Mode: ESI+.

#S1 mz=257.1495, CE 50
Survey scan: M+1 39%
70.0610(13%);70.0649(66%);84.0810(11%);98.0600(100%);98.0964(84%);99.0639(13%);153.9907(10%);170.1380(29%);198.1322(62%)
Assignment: Fragments with one fitting formula: 98.0964 C6H12N+, 98.0600 C5H8NO+, 84.0810 C5H10N+, 70.0649 C4H8N+. Commonly read as 70.0649 (proline immonium), though other structures fit. Eluted at 4.3 min.

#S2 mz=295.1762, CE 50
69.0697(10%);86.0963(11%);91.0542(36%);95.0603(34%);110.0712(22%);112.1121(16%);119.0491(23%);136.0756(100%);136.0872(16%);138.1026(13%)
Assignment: Tentative composition C14H23N4O3+. The spectrum may be mixed. Eluted at 4.2 min.
Peak assignments: 138.1026: C7H12N3+; 136.0872: C7H10N3+; 136.0756: C8H10NO+; 119.0491: C8H7O+; 112.1121: C7H14N+; 110.0712: C5H8N3+; 95.0603: C5H7N2+; 91.0542: C7H7+; 86.0963: C5H12N+; 69.0697: C5H9+

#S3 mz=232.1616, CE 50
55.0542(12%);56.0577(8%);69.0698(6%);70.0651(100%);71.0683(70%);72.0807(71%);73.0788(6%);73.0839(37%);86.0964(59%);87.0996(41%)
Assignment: Unassigned. The spectrum may be mixed. Eluted at 4.3 min.

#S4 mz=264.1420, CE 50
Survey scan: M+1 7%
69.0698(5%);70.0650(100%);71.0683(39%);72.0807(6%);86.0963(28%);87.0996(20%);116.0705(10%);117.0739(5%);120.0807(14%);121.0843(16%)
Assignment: Tentative composition C14H19N2O3+. The selected precursor is its M+1 isotope peak. Eluted at 4.3 min.

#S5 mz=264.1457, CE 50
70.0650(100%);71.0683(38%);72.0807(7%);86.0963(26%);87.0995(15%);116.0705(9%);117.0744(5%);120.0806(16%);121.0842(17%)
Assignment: C11H23N2O3S+; most likely C11H22N2O3S as [M+H]+. No structure assigned. Likely class: Carboxylic acids and derivatives. The selected precursor is its M+1 isotope peak. The spectrum may be mixed. Eluted at 4.3 min.

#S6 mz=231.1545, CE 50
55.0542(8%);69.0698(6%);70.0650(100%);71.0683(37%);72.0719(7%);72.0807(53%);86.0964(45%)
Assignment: Fragments with one fitting formula: 55.0542 C4H7+. The spectrum may be mixed. Eluted at 4.3 min.

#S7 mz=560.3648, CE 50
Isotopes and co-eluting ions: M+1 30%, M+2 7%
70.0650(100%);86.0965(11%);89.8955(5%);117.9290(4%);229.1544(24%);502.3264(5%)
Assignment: Fragments with one fitting formula: 86.0965 C5H12N+, 70.0650 C4H8N+. Commonly read as 70.0650 (proline immonium), though other structures fit. Eluted at 4.3 min.

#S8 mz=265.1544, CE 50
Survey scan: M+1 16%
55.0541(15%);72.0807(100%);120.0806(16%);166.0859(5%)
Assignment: [M+H]+ of C14H20N2O3; probably Valylphenylalanine, CC(C)C(N)C(=O)NC(Cc1ccccc1)C(=O)O or a near isomer. Likely class: Carboxylic acids and derivatives. Eluted at 4.2 min.
Peak assignments: 166.0859: C9H12NO2+; 120.0806: C8H10N+; 72.0807: C4H10N+; 55.0541: C4H7+
Possible structures for C14H20N2O3 [M+H]+ (probability): Valylphenylalanine, CC(C)C(N)C(=O)NC(Cc1ccccc1)C(=O)O, p=0.44; not listed, p=0.56

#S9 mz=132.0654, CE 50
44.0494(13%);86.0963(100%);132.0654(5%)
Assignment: The ion is C5H10NO3+. Much of the strong signal is not assigned to this ion. The spectrum may be mixed. Eluted at 4.3 min.

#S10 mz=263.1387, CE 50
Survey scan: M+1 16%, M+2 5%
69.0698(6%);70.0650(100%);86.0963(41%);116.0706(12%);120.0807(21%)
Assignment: Tentative composition C14H19N2O3+. A better scan would help confirm this. Eluted at 4.2 min.
Peak assignments: 120.0807: C8H10N+; 116.0706: C5H10NO2+; 86.0963: C5H12N+; 70.0650: C4H8N+; 69.0698: C5H9+

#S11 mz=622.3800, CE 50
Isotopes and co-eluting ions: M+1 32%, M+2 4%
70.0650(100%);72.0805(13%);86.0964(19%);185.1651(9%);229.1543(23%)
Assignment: Fragments with one fitting formula: 86.0964 C5H12N+, 72.0805 C4H10N+, 70.0650 C4H8N+. Commonly read as 86.0964 (leucine or isoleucine immonium), 70.0650 (proline immonium), though other structures fit. Eluted at 4.2 min.

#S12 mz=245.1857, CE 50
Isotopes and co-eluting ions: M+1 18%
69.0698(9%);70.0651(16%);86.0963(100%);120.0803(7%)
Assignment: [M+H]+ of C12H24N2O3; a weak lead is H-Leu-Ile-OH, CCC(C)C(NC(=O)C(N)CC(C)C)C(=O)O or something close to it. Likely class: Carboxylic acids and derivatives. Eluted at 4.3 min.
Peak assignments: 120.0803: C8H10N+; 86.0963: C5H12N+; 70.0651: C4H8N+; 69.0698: C5H9+

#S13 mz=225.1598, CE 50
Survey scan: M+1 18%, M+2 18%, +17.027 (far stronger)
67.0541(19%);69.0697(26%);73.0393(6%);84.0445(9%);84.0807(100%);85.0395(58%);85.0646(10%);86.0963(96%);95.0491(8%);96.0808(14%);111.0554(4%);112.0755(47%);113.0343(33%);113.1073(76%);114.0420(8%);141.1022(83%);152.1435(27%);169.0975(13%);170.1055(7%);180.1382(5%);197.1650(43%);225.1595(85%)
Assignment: C12H21N2O2+; most likely C12H20N2O2 as [M+H]+. No structure assigned. Eluted at 4.2 min.
Peak assignments: 225.1595: C12H21N2O2+ (precursor); 197.1650: C11H21N2O+; 180.1382: C11H18NO+; 169.0975: C8H13N2O2+; 152.1435: C10H18N+; 141.1022: C7H13N2O+; 113.1073: C6H13N2+; 113.0343: C4H5N2O2+; 112.0755: C6H10NO+; 111.0554: C5H7N2O+; 96.0808: C6H10N+; 95.0491: C6H7O+; 86.0963: C5H12N+; 85.0646: C5H9O+; 85.0395: C3H5N2O+; 84.0807: C5H10N+; 84.0445: C4H6NO+; 73.0393: C2H5N2O+; 69.0697: C5H9+; 67.0541: C5H7+

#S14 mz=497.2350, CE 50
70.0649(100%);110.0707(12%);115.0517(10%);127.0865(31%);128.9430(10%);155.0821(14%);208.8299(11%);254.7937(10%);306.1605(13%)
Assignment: Fragments with one fitting formula: 127.0865 C6H11N2O+, 70.0649 C4H8N+. Commonly read as 70.0649 (proline immonium), though other structures fit. Eluted at 4.3 min.

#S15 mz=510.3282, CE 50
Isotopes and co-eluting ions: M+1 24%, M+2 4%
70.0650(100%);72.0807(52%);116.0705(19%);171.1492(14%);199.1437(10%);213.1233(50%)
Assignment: [M+H]+ of C25H43N5O6; a weak lead is CC(C)C(N)C(=O)NC(C(=O)NC(C(=O)N1CCCC1C(=O)N1CCCC1C(=O)O)C(C)C)C(C)C or something close to it. Likely class: Polypeptides. Eluted at 4.3 min.
Peak assignments: 213.1233: C10H17N2O3+; 199.1437: C10H19N2O2+; 171.1492: C9H19N2O+; 116.0705: C5H10NO2+; 72.0807: C4H10N+; 70.0650: C4H8N+
Possible structures for C25H43N5O6 [M+H]+ (probability): CC(C)C(N)C(=O)NC(C(=O)NC(C(=O)N1CCCC1C(=O)N1CCCC1C(=O)O)C(C)C)C(C)C, p=0.47; not listed, p=0.53

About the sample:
Source: Escherichia coli
MS platform: Thermo Orbitrap Exploris 240
Dose: 4x MIC
Strain: clinical isolate
Time: 4 h
Material: culture supernatant
Project: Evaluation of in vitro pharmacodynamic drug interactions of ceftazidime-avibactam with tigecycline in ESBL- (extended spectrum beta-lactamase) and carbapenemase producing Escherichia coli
